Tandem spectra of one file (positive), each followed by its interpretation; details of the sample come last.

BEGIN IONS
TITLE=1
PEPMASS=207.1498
117.0292 54
124.0889 64
125.9885 73
143.9918 80
145.0170 83
160.9758 70
162.0047 73
163.1129 67
164.0701 112
169.9968 131
171.0669 96
184.9640 128
188.0421 64
189.0801 54
190.1221 804 C12H16NO+
190.9604 67
191.1261 105
207.1482 999 C12H19N2O+ precursor
END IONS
Tentative composition C12H19N2O+. RT 1.1 min.

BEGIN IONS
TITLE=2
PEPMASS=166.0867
84.9596 52
120.0807 999 C8H10N+ phenylalanine immonium
121.0846 109
149.0600 40
166.0857 327 C9H12NO2+ precursor
END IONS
Likely Phenylalanine, NC(Cc1ccccc1)C(=O)O (C9H11NO2, [M+H]+). Class: Carboxylic acids and derivatives. A better scan would help confirm this. RT 0.6 min.
Possible structures for C9H11NO2 [M+H]+ (probability): 0.85 Phenylalanine, NC(Cc1ccccc1)C(=O)O; 0.15 other

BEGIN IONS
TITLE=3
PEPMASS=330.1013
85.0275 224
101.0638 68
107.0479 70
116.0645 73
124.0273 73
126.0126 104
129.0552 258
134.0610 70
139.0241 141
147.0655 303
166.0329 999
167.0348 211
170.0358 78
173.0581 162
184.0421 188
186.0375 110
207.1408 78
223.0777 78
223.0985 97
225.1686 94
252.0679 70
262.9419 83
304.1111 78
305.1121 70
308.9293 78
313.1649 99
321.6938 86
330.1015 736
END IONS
Mass differences fit C6H10O4 to 184.0421. By mass alone: 129.0552 C6H9O3+. RT 2.0 min.

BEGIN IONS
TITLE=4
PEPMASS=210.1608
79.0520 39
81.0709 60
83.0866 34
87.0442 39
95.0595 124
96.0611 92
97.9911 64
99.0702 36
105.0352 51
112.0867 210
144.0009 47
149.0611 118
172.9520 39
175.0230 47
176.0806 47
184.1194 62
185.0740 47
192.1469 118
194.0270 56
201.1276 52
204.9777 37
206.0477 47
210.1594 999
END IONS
Tentative composition C11H20N3O+. RT 1.8 min.

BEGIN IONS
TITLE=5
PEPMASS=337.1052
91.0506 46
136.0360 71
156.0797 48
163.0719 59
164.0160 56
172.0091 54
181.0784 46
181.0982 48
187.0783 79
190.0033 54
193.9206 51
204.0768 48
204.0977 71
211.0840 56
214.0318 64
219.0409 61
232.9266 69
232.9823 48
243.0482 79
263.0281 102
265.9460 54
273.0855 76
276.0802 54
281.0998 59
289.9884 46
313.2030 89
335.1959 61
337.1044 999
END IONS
Tentative composition C18H18NaO5+. This ion alone may not settle the call. RT 0.6 min.

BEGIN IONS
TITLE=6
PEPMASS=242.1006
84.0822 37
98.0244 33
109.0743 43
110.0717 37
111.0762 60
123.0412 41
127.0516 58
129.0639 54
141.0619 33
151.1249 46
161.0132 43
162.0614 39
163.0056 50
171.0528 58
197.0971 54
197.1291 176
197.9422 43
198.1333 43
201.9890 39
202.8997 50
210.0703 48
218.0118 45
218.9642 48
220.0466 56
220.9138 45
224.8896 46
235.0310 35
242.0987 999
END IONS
Tentative composition C9H17NNaO5+. This ion alone may not settle the call. RT 0.6 min.

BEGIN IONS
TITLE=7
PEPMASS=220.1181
85.0623 79
86.0956 41 C5H12N+
90.0544 356 C3H8NO2+
95.0487 72 C6H7O+
116.0353 46
122.0566 998
124.0752 153 C7H10NO+
132.1001 63
140.0639 42
142.0854 104 C7H12NO2+
158.0617 42
173.1328 60
175.0870 59
183.0113 31
184.0563 47
184.0959 199 C9H14NO3+
202.1083 254
220.1176 999 C9H18NO5+ precursor
END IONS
Likely pantothenic acid, CC(C)(CO)C(O)C(=O)NCCC(=O)O (C9H17NO5, [M+H]+). Class: Organooxygen compounds. RT 0.6 min.
Possible structures for C9H17NO5 [M+H]+ (probability): 0.87 pantothenic acid, CC(C)(CO)C(O)C(=O)NCCC(=O)O; 0.13 other

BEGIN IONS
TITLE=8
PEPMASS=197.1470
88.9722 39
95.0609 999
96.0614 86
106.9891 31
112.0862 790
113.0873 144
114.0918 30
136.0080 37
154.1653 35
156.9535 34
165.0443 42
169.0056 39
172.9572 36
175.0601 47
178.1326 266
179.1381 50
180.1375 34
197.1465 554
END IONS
Unassigned. RT 0.7 min.

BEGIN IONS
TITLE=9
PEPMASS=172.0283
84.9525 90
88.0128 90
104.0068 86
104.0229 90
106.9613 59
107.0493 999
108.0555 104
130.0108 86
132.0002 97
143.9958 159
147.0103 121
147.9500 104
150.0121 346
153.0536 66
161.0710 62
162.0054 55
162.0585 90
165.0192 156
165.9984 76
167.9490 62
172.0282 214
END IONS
Mass differences fit C2H4 to 143.9958. By mass alone: 107.0493 C7H7O+. RT 1.4 min.

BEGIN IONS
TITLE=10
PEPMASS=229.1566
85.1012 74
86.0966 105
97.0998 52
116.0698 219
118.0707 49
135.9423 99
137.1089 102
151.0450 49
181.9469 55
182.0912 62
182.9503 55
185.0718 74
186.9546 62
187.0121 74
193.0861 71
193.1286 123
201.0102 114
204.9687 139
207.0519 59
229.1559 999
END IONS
By mass alone: 86.0966 C5H12N+, 85.1012 C6H13+. RT 0.8 min.

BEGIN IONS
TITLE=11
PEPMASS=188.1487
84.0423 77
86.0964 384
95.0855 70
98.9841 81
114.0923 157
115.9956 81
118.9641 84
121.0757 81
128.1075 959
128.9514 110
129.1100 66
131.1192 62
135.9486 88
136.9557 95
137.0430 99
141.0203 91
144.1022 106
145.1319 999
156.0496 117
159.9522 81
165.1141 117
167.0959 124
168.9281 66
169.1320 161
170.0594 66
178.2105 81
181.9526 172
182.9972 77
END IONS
By mass alone: 86.0964 C5H12N+. RT 0.8 min.

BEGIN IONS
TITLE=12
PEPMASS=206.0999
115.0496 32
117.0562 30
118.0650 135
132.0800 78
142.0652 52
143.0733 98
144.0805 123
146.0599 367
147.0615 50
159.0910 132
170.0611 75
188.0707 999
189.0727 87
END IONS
By mass alone: 144.0805 C10H10N+, 118.0650 C8H8N+. RT 0.9 min.

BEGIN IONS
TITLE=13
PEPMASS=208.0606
148.0377 34
162.0551 999 C9H8NO2+
163.0583 88
190.0508 175
208.0614 160 C10H10NO4+ precursor
END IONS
C10H10NO4+; most likely C10H9NO4 as [M+H]+. No structure assigned. A better scan would help confirm this. RT 1.5 min.

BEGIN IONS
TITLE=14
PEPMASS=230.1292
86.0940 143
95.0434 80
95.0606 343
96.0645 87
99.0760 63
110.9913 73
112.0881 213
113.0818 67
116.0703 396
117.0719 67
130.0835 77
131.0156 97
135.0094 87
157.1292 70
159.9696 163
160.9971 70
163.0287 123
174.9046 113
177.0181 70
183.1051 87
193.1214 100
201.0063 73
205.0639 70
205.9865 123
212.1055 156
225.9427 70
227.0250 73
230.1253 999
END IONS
By mass alone: 95.0606 C5H7N2+. RT 1.0 min.

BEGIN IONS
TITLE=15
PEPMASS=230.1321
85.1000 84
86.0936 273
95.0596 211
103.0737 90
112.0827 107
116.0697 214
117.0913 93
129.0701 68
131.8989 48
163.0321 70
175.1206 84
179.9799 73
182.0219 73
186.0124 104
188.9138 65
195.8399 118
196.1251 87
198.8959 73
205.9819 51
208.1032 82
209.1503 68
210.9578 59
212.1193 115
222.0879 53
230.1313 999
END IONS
By mass alone: 95.0596 C5H7N2+. RT 1.1 min.

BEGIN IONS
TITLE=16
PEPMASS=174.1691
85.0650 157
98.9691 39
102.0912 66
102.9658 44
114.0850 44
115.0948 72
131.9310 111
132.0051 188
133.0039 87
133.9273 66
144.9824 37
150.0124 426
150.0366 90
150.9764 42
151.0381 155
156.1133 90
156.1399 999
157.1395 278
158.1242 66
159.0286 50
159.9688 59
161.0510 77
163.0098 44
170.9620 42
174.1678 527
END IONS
No confident match or formula. RT 0.7 min.

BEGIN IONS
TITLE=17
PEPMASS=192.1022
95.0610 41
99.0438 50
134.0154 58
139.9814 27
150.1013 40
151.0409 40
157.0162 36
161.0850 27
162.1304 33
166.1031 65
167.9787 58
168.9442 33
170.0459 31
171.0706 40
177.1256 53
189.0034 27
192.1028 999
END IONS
Tentative composition C11H14NO2+. RT 2.1 min.

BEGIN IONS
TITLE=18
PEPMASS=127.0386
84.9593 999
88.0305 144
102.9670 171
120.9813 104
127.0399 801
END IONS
Tentative composition C6H7O3+. A better scan would help confirm this. Much of the strong signal is not assigned to this ion. RT 0.6 min.

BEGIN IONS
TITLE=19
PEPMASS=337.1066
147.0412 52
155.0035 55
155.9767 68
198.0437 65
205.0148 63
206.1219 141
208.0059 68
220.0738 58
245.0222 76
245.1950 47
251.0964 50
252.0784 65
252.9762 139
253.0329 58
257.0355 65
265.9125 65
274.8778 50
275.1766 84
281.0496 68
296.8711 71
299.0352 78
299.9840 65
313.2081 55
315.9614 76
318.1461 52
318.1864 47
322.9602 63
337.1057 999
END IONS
Tentative composition C18H18NaO5+. This ion alone may not settle the call. RT 1.5 min.

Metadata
Species: Homo sapiens
Instrument: impact
Material: feces
Clinical group: healthy
Extract: ethanol-water (9:1)
Time: day 2
Method: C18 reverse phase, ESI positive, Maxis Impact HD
Project: Malawi Legume Study
Tags: Stool, metabolomics
Repository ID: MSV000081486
